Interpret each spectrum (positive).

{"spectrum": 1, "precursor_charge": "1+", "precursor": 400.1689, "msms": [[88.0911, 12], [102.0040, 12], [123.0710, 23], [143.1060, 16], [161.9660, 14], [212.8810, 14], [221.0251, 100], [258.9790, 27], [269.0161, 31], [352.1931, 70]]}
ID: Tentative composition C21H26N3O3S+. Retention 7.6 min.

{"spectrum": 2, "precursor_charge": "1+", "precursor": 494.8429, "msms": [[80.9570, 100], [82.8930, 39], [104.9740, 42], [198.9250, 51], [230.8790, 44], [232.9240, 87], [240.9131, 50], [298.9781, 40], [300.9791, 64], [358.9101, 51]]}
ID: Reads as inorganic or metal-containing ion. Retention 7.6 min.

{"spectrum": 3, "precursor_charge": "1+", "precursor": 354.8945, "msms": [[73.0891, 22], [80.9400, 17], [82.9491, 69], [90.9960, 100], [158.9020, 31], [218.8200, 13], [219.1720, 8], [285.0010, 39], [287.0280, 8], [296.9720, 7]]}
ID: Reads as inorganic or metal-containing ion. This scan alone may not settle the call. Retention 7.6 min.

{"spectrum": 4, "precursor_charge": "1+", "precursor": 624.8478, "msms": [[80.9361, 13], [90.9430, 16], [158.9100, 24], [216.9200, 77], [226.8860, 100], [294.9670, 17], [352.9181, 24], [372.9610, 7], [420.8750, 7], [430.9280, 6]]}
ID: Reads as inorganic or metal-containing ion. Retention 7.6 min.

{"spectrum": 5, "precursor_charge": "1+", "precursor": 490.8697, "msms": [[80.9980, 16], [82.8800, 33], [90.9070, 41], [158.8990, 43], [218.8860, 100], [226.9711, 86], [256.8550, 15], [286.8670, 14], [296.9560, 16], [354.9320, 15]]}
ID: Reads as inorganic or metal-containing ion. Retention 7.6 min.

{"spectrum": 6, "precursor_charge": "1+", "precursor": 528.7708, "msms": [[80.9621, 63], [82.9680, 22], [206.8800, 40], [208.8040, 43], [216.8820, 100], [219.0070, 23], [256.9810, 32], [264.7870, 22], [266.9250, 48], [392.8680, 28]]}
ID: Reads as inorganic or metal-containing ion. Retention 7.6 min.

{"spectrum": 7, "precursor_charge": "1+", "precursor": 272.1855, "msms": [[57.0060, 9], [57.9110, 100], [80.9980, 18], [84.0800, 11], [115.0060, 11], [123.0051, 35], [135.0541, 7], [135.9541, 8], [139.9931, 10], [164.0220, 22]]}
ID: The ion is C14H26NO4+. This scan alone may not settle the call. Much of the strong signal is not assigned to this ion. Retention 7.6 min.

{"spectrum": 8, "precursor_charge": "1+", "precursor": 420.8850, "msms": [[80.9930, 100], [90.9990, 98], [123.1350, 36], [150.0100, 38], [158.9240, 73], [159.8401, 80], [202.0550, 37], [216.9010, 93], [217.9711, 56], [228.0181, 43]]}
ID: Reads as inorganic or metal-containing ion. This scan alone may not settle the call. Retention 7.6 min.

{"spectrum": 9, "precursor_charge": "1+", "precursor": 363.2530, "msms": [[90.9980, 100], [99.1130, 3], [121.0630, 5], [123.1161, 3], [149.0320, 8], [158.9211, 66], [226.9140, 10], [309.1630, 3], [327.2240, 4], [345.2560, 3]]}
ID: Tentative composition C22H35O4+. Much of the strong signal is not assigned to this ion. Retention 7.6 min.

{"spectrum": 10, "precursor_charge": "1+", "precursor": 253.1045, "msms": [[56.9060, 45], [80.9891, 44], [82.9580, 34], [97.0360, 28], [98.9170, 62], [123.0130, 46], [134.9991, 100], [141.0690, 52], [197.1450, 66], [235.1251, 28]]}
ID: No annotation. Retention 7.6 min.

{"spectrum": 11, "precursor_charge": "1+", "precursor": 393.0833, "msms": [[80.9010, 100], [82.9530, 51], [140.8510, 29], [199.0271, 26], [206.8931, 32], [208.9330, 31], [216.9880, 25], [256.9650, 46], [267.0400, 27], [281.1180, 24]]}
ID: Reads as inorganic or metal-containing ion. This scan alone may not settle the call. Retention 7.6 min.

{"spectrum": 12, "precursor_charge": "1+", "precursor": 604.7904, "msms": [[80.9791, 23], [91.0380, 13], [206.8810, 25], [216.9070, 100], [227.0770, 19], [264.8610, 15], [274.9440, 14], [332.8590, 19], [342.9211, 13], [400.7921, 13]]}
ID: Reads as inorganic or metal-containing ion. Retention 7.6 min.

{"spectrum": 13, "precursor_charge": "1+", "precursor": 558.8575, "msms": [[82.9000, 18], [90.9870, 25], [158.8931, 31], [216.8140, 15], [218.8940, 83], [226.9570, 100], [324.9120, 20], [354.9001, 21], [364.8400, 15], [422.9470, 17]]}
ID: Reads as inorganic or metal-containing ion. Retention 7.6 min.

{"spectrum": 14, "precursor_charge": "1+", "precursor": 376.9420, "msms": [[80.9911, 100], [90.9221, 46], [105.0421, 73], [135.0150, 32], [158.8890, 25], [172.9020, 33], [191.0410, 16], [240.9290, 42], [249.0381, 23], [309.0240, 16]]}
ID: Reads as inorganic or metal-containing ion. This scan alone may not settle the call. Retention 7.6 min.

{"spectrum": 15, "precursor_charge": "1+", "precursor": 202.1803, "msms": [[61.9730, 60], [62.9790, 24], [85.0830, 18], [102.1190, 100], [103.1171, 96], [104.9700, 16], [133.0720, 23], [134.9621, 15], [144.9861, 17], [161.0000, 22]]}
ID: Tentative composition C11H24NO2+. Much of the strong signal is not assigned to this ion. Retention 7.6 min.

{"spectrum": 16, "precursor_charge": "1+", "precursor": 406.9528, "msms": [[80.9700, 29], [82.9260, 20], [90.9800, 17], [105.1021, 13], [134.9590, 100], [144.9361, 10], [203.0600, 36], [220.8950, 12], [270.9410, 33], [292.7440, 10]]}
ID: Reads as inorganic or metal-containing ion. Retention 7.6 min.

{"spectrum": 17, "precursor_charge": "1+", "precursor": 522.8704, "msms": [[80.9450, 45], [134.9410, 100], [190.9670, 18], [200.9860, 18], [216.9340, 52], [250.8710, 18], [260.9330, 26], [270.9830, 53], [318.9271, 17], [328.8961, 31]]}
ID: Reads as inorganic or metal-containing ion. Retention 7.6 min.

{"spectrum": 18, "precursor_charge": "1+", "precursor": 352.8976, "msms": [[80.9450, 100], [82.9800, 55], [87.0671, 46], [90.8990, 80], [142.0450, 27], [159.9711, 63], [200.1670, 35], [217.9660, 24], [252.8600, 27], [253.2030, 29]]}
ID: Reads as inorganic or metal-containing ion. This scan alone may not settle the call. Retention 7.6 min.

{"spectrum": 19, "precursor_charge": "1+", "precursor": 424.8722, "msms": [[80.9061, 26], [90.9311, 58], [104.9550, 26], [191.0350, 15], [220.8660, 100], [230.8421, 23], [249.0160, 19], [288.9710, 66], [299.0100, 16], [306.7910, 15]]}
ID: Reads as inorganic or metal-containing ion. Retention 7.6 min.

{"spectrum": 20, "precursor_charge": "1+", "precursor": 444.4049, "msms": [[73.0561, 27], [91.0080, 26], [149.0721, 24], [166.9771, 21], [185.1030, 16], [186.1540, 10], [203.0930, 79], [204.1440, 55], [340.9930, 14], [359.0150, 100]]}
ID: Tentative composition C26H54NO4+. Much of the strong signal is not assigned to this ion. Retention 7.6 min.

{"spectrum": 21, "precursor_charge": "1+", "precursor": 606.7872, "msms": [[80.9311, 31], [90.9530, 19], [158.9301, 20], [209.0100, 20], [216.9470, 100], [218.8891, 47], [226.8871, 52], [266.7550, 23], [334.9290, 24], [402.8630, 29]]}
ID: Reads as inorganic or metal-containing ion. Retention 7.6 min.

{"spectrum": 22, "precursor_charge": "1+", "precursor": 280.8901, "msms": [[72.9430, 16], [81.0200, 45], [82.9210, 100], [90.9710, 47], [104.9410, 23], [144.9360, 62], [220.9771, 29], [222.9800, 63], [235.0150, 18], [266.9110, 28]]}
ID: Reads as inorganic or metal-containing ion. Retention 7.6 min.

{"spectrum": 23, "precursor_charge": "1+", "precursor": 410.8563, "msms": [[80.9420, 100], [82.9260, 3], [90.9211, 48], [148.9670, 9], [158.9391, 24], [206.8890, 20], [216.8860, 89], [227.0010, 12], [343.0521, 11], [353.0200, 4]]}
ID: Reads as inorganic or metal-containing ion. Retention 7.7 min.

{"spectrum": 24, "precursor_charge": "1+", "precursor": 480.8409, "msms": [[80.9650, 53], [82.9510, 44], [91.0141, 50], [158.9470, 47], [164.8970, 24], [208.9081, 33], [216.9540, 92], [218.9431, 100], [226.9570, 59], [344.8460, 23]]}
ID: Reads as inorganic or metal-containing ion. Retention 7.7 min.

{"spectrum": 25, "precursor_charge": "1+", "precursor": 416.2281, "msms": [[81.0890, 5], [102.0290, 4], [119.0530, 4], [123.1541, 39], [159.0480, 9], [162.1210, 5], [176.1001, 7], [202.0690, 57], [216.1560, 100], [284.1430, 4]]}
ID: The ion is C20H34NO8+. This scan alone may not settle the call. Much of the strong signal is not assigned to this ion. Retention 7.7 min.

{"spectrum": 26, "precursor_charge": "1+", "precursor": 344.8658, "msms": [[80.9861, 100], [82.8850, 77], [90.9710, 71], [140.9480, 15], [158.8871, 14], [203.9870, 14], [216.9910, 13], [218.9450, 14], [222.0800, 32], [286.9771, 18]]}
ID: Reads as inorganic or metal-containing ion. This scan alone may not settle the call. Retention 7.7 min.

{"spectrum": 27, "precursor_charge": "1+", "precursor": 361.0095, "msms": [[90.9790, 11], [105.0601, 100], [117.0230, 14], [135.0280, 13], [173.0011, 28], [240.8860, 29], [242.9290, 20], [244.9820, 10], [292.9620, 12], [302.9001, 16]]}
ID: Reads as inorganic or metal-containing ion. This scan alone may not settle the call. Retention 7.7 min.

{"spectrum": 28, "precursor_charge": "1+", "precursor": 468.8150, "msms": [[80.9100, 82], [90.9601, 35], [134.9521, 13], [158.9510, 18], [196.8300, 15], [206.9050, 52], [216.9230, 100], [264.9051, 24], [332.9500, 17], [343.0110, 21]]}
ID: Reads as inorganic or metal-containing ion. Retention 7.7 min.

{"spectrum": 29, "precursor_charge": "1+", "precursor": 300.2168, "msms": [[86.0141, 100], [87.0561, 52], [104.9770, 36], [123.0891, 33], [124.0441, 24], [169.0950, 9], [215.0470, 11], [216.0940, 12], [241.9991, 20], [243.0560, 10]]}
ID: The ion is C16H30NO4+. This scan alone may not settle the call. Much of the strong signal is not assigned to this ion. Retention 7.7 min.

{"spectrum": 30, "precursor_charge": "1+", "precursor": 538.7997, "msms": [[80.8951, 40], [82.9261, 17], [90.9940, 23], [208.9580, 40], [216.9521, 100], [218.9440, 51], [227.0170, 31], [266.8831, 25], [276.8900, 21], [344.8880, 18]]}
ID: Reads as inorganic or metal-containing ion. Retention 7.7 min.

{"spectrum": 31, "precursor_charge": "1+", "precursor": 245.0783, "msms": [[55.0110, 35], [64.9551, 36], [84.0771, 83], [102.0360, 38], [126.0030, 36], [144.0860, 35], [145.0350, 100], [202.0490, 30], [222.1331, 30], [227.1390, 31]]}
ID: Not annotated. Retention 7.7 min.

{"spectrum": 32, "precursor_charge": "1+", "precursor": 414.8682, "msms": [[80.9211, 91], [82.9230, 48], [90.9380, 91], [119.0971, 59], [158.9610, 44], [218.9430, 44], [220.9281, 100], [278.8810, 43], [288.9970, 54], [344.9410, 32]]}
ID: Reads as inorganic or metal-containing ion. Retention 7.7 min.

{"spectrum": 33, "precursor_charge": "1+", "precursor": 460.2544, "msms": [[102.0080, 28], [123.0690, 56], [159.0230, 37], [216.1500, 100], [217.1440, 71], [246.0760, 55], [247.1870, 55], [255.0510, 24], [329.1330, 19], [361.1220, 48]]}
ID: Tentative composition C22H38NO9+. This scan alone may not settle the call. Much of the strong signal is not assigned to this ion. Retention 7.7 min.

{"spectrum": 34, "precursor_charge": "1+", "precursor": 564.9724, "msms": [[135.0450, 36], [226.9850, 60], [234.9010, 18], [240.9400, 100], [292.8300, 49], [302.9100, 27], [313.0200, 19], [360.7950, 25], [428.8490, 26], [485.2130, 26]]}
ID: Reads as inorganic or metal-containing ion. Retention 7.7 min.

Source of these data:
Organism or sample type: Homo sapiens
MS platform: Orbitrap Eclipse
Run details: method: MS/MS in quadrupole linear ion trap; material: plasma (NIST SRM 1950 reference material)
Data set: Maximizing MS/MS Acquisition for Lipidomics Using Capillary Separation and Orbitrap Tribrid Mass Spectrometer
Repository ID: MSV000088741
